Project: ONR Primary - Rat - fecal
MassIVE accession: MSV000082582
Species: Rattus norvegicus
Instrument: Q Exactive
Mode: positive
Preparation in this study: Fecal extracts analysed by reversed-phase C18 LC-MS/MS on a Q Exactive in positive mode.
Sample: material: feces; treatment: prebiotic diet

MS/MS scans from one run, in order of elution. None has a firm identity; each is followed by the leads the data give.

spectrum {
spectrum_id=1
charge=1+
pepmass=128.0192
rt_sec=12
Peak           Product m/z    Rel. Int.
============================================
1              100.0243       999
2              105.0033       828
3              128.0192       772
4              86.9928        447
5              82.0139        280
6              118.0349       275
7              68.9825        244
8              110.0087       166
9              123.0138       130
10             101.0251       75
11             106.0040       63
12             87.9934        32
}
Likely magnesium adduct ion: MgC3H6NO3+. Estimated probability 0.73.

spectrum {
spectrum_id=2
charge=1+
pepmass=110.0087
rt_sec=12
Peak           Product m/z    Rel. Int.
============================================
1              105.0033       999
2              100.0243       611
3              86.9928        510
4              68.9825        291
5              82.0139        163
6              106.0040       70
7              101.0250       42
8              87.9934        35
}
Likely magnesium adduct ion: MgC3H4NO2+. Estimated probability 0.96.

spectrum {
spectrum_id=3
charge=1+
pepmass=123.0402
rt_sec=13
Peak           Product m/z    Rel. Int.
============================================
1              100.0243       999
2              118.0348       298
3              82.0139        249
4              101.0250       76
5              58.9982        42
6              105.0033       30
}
Likely magnesium adduct ion: MgC4H7N2O+. Estimated probability 0.89.

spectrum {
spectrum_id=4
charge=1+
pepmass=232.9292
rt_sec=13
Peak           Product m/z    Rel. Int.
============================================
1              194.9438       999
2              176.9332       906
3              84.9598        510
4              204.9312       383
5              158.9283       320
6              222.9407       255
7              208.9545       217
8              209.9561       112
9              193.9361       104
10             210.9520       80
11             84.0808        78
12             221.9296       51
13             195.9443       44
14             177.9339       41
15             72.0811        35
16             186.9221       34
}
Likely inorganic or metal-containing ion. Estimated probability 0.80.

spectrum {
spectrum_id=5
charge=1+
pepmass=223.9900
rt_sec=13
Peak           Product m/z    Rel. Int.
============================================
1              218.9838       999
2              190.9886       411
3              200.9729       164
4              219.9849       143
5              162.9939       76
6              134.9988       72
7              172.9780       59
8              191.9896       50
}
Likely metal adduct ion. Estimated probability 0.58.

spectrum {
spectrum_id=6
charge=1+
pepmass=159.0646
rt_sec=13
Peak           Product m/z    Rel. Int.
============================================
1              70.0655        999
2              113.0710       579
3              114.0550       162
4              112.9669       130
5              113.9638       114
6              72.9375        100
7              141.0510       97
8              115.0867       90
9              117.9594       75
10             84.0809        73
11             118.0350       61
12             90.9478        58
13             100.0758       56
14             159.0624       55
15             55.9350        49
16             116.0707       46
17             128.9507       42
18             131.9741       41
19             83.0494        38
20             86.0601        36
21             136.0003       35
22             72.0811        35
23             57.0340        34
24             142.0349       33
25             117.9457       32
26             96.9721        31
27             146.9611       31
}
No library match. Formula: undetermined. Fragments with one fitting formula: 114.0550 C5H8NO2+, 113.0710 C5H9N2O+.

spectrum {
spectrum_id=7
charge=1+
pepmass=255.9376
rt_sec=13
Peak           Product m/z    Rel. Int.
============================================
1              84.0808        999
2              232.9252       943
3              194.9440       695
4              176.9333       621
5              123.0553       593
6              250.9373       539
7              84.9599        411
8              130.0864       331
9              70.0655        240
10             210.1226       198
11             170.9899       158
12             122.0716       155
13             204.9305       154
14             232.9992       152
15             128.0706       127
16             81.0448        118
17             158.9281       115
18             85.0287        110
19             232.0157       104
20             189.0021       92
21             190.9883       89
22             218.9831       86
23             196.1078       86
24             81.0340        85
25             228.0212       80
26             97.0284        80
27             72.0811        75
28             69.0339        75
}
Likely inorganic or metal-containing ion. A better scan would help confirm this. Estimated probability 0.64.

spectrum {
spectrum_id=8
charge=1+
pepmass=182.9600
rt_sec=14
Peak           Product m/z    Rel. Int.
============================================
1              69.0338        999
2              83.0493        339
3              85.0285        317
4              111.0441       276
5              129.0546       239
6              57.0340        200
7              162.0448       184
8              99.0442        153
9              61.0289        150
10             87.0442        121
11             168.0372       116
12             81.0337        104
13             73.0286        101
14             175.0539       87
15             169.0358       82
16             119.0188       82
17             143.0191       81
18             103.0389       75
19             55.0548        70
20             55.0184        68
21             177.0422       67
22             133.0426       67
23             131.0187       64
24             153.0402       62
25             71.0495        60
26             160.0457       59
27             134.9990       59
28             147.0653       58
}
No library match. Formula: undetermined.

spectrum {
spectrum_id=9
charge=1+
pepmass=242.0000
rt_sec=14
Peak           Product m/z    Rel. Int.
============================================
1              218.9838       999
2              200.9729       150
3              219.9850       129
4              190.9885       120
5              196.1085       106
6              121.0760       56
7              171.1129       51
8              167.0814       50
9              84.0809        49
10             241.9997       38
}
Likely inorganic or metal-containing ion. Estimated probability 0.80.

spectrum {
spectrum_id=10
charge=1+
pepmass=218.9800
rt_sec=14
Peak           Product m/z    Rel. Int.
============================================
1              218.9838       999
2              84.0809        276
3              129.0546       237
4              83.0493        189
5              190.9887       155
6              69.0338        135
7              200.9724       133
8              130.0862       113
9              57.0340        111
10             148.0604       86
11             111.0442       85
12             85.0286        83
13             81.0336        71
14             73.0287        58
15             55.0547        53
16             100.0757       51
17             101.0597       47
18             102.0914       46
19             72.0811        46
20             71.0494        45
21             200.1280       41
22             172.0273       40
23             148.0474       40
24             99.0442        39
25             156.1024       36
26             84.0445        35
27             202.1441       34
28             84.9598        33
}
Likely inorganic or metal-containing ion. A better scan would help confirm this. Estimated probability 0.78.

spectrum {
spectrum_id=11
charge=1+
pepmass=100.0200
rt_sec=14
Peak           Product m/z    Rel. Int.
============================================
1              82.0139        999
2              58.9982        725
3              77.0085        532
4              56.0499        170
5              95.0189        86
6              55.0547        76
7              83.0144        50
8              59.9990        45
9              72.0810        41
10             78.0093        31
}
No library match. Formula: undetermined.

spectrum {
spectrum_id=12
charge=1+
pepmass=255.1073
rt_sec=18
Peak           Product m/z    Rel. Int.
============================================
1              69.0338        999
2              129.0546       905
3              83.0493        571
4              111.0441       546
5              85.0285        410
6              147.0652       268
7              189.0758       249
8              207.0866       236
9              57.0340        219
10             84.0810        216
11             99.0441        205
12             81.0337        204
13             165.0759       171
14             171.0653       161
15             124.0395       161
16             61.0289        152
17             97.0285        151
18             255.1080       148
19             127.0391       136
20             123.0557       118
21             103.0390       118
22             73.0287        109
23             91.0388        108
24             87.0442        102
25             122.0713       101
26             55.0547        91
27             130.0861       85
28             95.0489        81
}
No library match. Formula: undetermined. Fragments with one fitting formula: 124.0395 C6H6NO2+, 84.0810 C5H10N+, 69.0338 C4H5O+, 61.0289 C2H5O2+, 57.0340 C3H5O+.

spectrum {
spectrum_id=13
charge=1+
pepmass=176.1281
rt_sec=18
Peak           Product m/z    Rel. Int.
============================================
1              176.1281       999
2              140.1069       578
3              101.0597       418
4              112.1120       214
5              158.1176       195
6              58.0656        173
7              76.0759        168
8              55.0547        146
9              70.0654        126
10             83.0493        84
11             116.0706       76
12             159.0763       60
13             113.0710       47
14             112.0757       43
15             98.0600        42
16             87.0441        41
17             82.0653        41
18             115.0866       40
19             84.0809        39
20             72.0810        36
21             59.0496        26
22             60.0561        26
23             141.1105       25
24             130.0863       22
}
Tentatively 5-(2-hydroxypropylamino)pentanoic acid, CC(O)CNCCCCC(=O)O (C8H17NO3, [M+H]+). Estimated probability 0.62.
Ranked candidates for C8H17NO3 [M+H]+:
- 5-(2-hydroxypropylamino)pentanoic acid, CC(O)CNCCCCC(=O)O (62%)
- 5-(3-hydroxypropylamino)pentanoic acid, O=C(O)CCCCNCCCO (9%)
- something else (29%)

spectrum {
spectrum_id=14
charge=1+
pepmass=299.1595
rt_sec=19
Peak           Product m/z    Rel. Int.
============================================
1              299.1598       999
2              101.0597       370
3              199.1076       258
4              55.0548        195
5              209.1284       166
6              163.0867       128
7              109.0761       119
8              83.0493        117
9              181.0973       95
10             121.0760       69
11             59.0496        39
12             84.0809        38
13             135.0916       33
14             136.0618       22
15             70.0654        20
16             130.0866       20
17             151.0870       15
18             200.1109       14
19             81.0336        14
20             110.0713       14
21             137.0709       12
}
Ion formula probably C14H23N2O5+. The call may need more than this one scan. Estimated probability 0.56.

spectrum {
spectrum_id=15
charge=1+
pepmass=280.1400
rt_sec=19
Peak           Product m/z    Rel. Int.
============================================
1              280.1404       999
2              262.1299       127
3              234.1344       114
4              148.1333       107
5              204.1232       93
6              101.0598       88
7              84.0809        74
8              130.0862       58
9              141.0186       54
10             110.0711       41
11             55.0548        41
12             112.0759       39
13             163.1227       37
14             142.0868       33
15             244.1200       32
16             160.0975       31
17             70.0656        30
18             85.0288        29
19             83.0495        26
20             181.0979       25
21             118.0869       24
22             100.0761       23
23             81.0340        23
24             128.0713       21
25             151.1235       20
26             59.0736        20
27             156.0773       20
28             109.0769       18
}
Ion formula probably C11H22NO7+. Estimated probability 0.54.

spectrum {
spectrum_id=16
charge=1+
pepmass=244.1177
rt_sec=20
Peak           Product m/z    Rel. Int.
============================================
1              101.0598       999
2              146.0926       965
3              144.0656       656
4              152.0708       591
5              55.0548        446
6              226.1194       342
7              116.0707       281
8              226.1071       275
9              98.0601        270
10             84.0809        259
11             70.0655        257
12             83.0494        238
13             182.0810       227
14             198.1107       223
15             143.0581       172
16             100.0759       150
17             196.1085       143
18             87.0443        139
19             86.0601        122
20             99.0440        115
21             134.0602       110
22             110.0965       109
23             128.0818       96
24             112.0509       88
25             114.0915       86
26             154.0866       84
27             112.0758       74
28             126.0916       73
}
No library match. Formula: undetermined. Precursor loses H2O to 226.1071, C6H10O4 to 98.0601. Fragments with one fitting formula: 152.0708 C8H10NO2+, 144.0656 C6H10NO3+, 116.0707 C5H10NO2+, 101.0598 C5H9O2+, 55.0548 C4H7+.

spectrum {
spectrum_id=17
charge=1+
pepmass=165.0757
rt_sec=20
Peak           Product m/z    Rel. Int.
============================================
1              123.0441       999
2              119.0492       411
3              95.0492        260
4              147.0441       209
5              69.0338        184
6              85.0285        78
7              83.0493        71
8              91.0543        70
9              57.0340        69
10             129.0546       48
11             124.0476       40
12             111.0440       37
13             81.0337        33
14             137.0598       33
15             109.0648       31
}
C6H13O5+; most likely C6H12O5 as [M+H]+. No structure assigned. Much of the strong signal is not assigned to this ion.

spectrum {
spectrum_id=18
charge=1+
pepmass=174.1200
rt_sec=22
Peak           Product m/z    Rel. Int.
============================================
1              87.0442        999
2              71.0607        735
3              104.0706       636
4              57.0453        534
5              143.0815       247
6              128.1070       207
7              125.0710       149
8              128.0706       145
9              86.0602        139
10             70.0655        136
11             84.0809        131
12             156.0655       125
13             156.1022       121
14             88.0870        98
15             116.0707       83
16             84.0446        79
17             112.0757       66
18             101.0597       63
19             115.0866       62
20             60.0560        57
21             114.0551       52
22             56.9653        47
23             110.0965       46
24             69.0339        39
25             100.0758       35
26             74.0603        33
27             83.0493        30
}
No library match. Formula: undetermined.

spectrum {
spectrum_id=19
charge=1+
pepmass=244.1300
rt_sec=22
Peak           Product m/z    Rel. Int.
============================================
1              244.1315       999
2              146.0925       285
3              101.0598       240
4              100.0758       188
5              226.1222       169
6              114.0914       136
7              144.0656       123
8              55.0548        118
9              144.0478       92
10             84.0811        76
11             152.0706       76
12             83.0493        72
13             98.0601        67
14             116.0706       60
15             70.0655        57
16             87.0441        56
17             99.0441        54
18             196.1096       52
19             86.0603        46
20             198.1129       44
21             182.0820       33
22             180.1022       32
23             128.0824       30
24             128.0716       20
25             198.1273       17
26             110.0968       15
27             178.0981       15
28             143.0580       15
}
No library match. Candidate ion formulas, none certain: C10H18N3O4+ (score 0.61, explains 85%). The first would be C10H17N3O4 as [M+H]+. Fragments with one fitting formula: 146.0925 C5H12N3O2+, 144.0656 C6H10NO3+, 114.0914 C6H12NO+, 101.0598 C5H9O2+, 100.0758 C5H10NO+.
